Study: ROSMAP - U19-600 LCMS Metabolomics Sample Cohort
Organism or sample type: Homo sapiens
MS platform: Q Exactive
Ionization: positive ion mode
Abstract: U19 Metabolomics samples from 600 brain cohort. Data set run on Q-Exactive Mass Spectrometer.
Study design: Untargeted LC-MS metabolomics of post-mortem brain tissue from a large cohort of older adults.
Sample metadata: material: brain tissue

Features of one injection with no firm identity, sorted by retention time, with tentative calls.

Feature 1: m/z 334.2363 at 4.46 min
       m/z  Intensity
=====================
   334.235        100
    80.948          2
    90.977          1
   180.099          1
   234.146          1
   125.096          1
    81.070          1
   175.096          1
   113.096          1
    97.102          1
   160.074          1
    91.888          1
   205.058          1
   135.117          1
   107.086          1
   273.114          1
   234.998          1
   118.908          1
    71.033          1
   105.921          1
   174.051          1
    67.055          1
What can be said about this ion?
Ion formula probably C18H33NNaO3+. A better scan would help confirm this.

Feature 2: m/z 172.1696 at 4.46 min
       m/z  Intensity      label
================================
   109.102        100 C8H13+ (C2H9NO lost)
   172.170         76 precursor
    67.055         50 C5H7+ (C5H15NO lost)
   100.113         48 C6H14N+ (C4H8O lost)
   142.147         21
   148.977         19
   155.107         18
   130.967         17
    88.076         15 C4H10NO+ (C6H12 lost)
   149.940         13
   128.143         10 C8H18N+ (C2H4O lost)
    95.086          9 C7H11+ (C3H11NO lost)
   150.014          8
   110.105          8
   131.930          7
   119.086          7
   102.092          7 C5H12NO+ (C5H10 lost)
    72.081          7 C4H10N+ (C6H12O lost)
    81.071          6 C6H9+ (C4H13NO lost)
   113.108          6
   137.096          6
    90.904          5
Best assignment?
Ion C10H22NO+, likely [M+H]+ of C10H21NO; structure open.

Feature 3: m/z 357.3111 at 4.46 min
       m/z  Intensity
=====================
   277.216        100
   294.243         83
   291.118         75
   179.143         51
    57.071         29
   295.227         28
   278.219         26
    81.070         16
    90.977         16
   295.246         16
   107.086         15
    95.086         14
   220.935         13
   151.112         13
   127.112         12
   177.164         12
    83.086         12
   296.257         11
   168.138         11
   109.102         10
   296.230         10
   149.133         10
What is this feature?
Ion formula probably C20H41N2O3+. This ion alone may not settle the call.
